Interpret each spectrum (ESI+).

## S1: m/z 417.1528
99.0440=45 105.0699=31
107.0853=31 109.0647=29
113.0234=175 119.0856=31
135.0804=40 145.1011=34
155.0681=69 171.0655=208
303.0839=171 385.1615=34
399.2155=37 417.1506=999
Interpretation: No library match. Formula: undetermined. Low-mass fragments fit 171.0655 C8H11O4+, 145.1011 C11H13+, 135.0804 C9H11O+, 119.0856 C9H11+, 113.0234 C5H5O3+, 109.0647 C7H9O+, 107.0853 C8H11+, 105.0699 C8H9+, 99.0440 C5H7O2+. Retention 504 s.

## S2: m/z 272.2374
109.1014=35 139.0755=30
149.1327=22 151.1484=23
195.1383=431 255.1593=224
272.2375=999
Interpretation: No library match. Formula: undetermined. Low-mass fragments fit 151.1484 C11H19+, 149.1327 C11H17+, 109.1014 C8H13+. Retention 505 s.

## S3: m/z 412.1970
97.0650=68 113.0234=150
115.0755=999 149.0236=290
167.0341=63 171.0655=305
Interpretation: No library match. Formula: undetermined. Low-mass fragments fit 171.0655 C8H11O4+, 115.0755 C6H11O2+, 113.0234 C5H5O3+, 97.0650 C6H9O+. Retention 503 s.

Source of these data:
Source given for the study: environmental samples
MS platform: Q Exactive
Setting: coral reef, Moorea
Material: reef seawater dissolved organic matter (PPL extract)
Extract: solid-phase extraction (PPL)
Project: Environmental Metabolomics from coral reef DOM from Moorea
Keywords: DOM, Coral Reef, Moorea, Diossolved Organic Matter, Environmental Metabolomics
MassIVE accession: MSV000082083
